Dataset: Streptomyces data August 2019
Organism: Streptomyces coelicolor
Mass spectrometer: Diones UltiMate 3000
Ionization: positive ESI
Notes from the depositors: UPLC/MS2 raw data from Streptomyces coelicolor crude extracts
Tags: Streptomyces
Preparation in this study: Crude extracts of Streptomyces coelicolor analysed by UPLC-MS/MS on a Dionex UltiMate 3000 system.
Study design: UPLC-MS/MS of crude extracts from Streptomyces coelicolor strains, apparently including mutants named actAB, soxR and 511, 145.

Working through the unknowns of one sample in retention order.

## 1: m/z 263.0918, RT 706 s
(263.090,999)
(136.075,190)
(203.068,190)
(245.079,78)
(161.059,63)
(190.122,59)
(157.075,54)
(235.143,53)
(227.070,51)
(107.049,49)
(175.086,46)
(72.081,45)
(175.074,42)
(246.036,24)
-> Tentative composition C14H15O5+.

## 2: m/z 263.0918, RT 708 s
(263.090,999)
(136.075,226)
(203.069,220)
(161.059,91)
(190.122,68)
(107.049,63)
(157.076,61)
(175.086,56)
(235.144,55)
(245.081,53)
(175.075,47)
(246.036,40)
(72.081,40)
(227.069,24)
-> Tentative composition C14H15O5+.

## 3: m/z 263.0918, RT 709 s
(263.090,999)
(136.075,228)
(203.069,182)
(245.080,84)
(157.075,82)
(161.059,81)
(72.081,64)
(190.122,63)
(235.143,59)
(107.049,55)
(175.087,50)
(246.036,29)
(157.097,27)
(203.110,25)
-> Tentative composition C14H15O5+.

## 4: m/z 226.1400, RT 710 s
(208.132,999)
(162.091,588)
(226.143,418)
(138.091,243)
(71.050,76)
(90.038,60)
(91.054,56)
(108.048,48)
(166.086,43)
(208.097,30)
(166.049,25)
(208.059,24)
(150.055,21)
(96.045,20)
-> Unassigned.

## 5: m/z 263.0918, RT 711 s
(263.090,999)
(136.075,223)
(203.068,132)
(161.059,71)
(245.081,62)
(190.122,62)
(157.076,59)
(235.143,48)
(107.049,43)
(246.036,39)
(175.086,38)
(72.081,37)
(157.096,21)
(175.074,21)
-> Tentative composition C14H15O5+.

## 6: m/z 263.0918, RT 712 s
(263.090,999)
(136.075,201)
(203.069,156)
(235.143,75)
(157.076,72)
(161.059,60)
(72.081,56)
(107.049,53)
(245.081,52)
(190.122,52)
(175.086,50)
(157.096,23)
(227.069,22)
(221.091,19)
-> Tentative composition C14H15O5+.

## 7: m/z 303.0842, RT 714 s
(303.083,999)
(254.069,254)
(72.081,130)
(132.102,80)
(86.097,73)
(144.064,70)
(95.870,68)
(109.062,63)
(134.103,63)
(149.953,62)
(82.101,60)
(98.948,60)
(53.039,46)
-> Low-mass fragments fit 144.064 C6H10NO3+, 86.097 C5H12N+, 72.081 C4H10N+, 53.039 C4H5+.

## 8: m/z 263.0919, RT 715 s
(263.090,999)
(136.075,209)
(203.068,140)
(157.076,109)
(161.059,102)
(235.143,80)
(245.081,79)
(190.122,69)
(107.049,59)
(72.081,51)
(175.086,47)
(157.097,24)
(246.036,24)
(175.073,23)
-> Tentative composition C14H15O5+.

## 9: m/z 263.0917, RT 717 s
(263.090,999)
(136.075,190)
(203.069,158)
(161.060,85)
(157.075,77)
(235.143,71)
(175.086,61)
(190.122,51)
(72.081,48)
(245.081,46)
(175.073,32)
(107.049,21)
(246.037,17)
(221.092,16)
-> Tentative composition C14H15O5+.

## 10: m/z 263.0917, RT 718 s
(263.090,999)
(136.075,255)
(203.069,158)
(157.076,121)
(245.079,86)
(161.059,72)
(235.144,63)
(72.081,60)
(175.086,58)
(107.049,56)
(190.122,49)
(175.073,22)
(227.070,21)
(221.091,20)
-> Tentative composition C14H15O5+.

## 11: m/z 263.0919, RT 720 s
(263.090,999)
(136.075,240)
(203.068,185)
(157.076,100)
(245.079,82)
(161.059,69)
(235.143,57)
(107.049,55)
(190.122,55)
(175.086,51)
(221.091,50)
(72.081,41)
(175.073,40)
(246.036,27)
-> Tentative composition C14H15O5+.

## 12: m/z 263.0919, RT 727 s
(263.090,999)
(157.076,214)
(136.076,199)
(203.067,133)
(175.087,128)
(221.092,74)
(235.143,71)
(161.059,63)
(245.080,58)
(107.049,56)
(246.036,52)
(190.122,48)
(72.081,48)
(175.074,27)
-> Tentative composition C14H15O5+.

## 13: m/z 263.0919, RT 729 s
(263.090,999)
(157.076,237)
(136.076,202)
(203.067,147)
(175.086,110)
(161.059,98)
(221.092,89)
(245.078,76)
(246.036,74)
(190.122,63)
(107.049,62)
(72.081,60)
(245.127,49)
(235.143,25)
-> Tentative composition C14H15O5+.

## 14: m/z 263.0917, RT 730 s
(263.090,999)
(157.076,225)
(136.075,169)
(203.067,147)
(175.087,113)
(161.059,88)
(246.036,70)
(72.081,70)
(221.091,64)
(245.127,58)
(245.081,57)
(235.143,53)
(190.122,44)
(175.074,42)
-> Tentative composition C14H15O5+.

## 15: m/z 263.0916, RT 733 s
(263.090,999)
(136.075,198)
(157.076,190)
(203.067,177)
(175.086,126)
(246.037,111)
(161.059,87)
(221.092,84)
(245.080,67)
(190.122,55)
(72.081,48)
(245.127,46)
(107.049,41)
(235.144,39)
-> Tentative composition C14H15O5+.

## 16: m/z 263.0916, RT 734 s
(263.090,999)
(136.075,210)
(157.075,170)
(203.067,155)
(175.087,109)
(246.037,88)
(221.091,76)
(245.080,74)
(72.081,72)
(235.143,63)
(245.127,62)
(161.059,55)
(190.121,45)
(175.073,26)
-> Tentative composition C14H15O5+.

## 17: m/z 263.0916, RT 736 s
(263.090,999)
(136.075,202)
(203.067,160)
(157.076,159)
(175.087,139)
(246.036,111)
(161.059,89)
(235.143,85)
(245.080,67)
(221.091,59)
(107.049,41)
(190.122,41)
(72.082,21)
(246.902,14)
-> Tentative composition C14H15O5+.

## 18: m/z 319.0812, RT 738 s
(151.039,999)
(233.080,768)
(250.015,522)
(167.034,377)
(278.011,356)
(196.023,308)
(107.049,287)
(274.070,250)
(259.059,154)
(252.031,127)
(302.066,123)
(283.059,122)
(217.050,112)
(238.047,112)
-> [M+H]+ of C16H14O7, probably Octoketide 4b, Cc1cc(O)cc2c1C(=O)CC(O)(Cc1cc(=O)cc(O)o1)O2. Confidence 0.74.
Peak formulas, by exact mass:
- 107.049: C7H7O+
- 151.039: C8H7O3+
- 167.034: C8H7O4+
- 217.050: C12H9O4+
- 233.080: C13H13O4+ (C3H2O3 lost)
- 238.047: C11H10O6+•
- 259.059: C14H11O5+ (C2H4O2 lost)
- 283.059: C16H11O5+ (2 H2O lost)
Ranked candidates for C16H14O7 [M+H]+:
- Octoketide 4b, Cc1cc(O)cc2c1C(=O)CC(O)(Cc1cc(=O)cc(O)o1)O2, p=0.74
- Lecanoric Acid, Cc1cc(OC(=O)c2c(C)cc(O)cc2O)cc(O)c1C(=O)O, p=0.05
- something else, p=0.21

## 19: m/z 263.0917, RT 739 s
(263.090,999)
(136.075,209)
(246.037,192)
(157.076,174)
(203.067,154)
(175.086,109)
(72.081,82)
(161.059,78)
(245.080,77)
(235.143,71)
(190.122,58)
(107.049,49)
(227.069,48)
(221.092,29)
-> Tentative composition C14H15O5+.

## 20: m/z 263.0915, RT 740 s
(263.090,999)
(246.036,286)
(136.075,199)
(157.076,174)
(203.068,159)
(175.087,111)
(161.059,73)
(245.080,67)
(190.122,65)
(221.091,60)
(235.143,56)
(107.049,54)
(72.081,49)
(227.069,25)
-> Tentative composition C14H15O5+.

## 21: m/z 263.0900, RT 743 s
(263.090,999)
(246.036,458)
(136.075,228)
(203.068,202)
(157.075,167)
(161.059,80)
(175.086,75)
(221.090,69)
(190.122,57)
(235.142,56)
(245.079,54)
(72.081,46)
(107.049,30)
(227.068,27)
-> Tentative composition C14H15O5+.

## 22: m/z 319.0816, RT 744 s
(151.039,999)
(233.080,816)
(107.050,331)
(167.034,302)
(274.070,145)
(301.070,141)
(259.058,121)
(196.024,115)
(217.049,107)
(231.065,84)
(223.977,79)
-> [M+H]+ of C16H14O7, probably Octoketide 4b, Cc1cc(O)cc2c1C(=O)CC(O)(Cc1cc(=O)cc(O)o1)O2. Confidence 0.77.
Peak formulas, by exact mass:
- 107.050: C7H7O+
- 151.039: C8H7O3+
- 167.034: C8H7O4+
- 217.049: C12H9O4+
- 231.065: C13H11O4+ (C3H4O3 lost)
- 233.080: C13H13O4+ (C3H2O3 lost)
- 259.058: C14H11O5+ (C2H4O2 lost)
- 301.070: C16H13O6+ (H2O lost)
Ranked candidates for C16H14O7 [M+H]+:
- Octoketide 4b, Cc1cc(O)cc2c1C(=O)CC(O)(Cc1cc(=O)cc(O)o1)O2, p=0.77
- Lecanoric Acid, Cc1cc(OC(=O)c2c(C)cc(O)cc2O)cc(O)c1C(=O)O, p=0.05
- something else, p=0.18

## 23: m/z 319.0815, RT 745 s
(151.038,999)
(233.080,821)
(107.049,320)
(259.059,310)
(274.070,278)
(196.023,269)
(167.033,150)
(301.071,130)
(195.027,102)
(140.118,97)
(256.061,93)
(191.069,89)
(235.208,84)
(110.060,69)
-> [M+H]+ of C16H14O7, probably Octoketide 4b, Cc1cc(O)cc2c1C(=O)CC(O)(Cc1cc(=O)cc(O)o1)O2. Confidence 0.77.
Peak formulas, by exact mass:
- 107.049: C7H7O+
- 151.038: C8H7O3+
- 167.033: C8H7O4+
- 191.069: C11H11O3+
- 195.027: C9H7O5+
- 233.080: C13H13O4+ (C3H2O3 lost)
- 259.059: C14H11O5+ (C2H4O2 lost)
- 301.071: C16H13O6+ (H2O lost)
Ranked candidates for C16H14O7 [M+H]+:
- Octoketide 4b, Cc1cc(O)cc2c1C(=O)CC(O)(Cc1cc(=O)cc(O)o1)O2, p=0.77
- Lecanoric Acid, Cc1cc(OC(=O)c2c(C)cc(O)cc2O)cc(O)c1C(=O)O, p=0.05
- something else, p=0.18

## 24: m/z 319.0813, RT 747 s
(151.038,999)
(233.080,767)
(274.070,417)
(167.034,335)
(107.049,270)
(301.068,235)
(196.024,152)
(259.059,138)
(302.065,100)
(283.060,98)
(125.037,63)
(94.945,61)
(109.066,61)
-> [M+H]+ of C16H14O7, probably Octoketide 4b, Cc1cc(O)cc2c1C(=O)CC(O)(Cc1cc(=O)cc(O)o1)O2. Confidence 0.78.
Peak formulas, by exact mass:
- 107.049: C7H7O+
- 151.038: C8H7O3+
- 167.034: C8H7O4+
- 233.080: C13H13O4+ (C3H2O3 lost)
- 259.059: C14H11O5+ (C2H4O2 lost)
- 283.060: C16H11O5+ (2 H2O lost)
- 301.068: C16H13O6+ (H2O lost)
Ranked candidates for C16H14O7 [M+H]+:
- Octoketide 4b, Cc1cc(O)cc2c1C(=O)CC(O)(Cc1cc(=O)cc(O)o1)O2, p=0.78
- Lecanoric Acid, Cc1cc(OC(=O)c2c(C)cc(O)cc2O)cc(O)c1C(=O)O, p=0.05
- something else, p=0.17

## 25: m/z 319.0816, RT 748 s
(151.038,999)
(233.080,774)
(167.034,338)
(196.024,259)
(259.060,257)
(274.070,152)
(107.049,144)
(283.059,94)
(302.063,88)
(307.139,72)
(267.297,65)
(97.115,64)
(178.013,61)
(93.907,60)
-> [M+H]+ of C16H14O7, probably Octoketide 4b, Cc1cc(O)cc2c1C(=O)CC(O)(Cc1cc(=O)cc(O)o1)O2. Confidence 0.77.
Peak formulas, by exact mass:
- 107.049: C7H7O+
- 151.038: C8H7O3+
- 167.034: C8H7O4+
- 233.080: C13H13O4+ (C3H2O3 lost)
- 259.060: C14H11O5+ (C2H4O2 lost)
- 283.059: C16H11O5+ (2 H2O lost)
Ranked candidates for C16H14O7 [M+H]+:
- Octoketide 4b, Cc1cc(O)cc2c1C(=O)CC(O)(Cc1cc(=O)cc(O)o1)O2, p=0.77
- Lecanoric Acid, Cc1cc(OC(=O)c2c(C)cc(O)cc2O)cc(O)c1C(=O)O, p=0.05
- something else, p=0.18

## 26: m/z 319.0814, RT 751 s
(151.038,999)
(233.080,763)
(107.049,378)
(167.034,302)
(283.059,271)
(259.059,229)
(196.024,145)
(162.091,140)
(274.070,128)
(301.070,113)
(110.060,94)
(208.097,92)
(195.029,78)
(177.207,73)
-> [M+H]+ of C16H14O7, probably Octoketide 4b, Cc1cc(O)cc2c1C(=O)CC(O)(Cc1cc(=O)cc(O)o1)O2. Confidence 0.77.
Peak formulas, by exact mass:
- 107.049: C7H7O+
- 151.038: C8H7O3+
- 167.034: C8H7O4+
- 195.029: C9H7O5+
- 233.080: C13H13O4+ (C3H2O3 lost)
- 259.059: C14H11O5+ (C2H4O2 lost)
- 283.059: C16H11O5+ (2 H2O lost)
- 301.070: C16H13O6+ (H2O lost)
Ranked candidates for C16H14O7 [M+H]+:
- Octoketide 4b, Cc1cc(O)cc2c1C(=O)CC(O)(Cc1cc(=O)cc(O)o1)O2, p=0.77
- Lecanoric Acid, Cc1cc(OC(=O)c2c(C)cc(O)cc2O)cc(O)c1C(=O)O, p=0.05
- something else, p=0.18

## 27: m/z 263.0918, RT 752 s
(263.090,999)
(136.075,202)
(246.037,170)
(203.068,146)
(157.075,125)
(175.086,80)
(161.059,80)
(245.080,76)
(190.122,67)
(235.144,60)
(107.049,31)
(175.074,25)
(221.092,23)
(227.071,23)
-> Tentative composition C14H15O5+.

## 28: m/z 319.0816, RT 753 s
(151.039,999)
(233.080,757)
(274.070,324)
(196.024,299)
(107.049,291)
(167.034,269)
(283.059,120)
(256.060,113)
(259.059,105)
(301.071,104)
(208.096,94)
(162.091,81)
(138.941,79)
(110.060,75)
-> [M+H]+ of C16H14O7, probably Octoketide 4b, Cc1cc(O)cc2c1C(=O)CC(O)(Cc1cc(=O)cc(O)o1)O2. Confidence 0.77.
Peak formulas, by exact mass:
- 107.049: C7H7O+
- 151.039: C8H7O3+
- 167.034: C8H7O4+
- 233.080: C13H13O4+ (C3H2O3 lost)
- 259.059: C14H11O5+ (C2H4O2 lost)
- 283.059: C16H11O5+ (2 H2O lost)
- 301.071: C16H13O6+ (H2O lost)
Ranked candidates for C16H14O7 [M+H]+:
- Octoketide 4b, Cc1cc(O)cc2c1C(=O)CC(O)(Cc1cc(=O)cc(O)o1)O2, p=0.77
- Lecanoric Acid, Cc1cc(OC(=O)c2c(C)cc(O)cc2O)cc(O)c1C(=O)O, p=0.05
- something else, p=0.18

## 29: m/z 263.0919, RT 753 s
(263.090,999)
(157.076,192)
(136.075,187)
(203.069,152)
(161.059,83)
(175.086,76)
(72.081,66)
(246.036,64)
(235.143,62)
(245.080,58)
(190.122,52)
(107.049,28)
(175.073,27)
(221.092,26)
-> Tentative composition C14H15O5+.
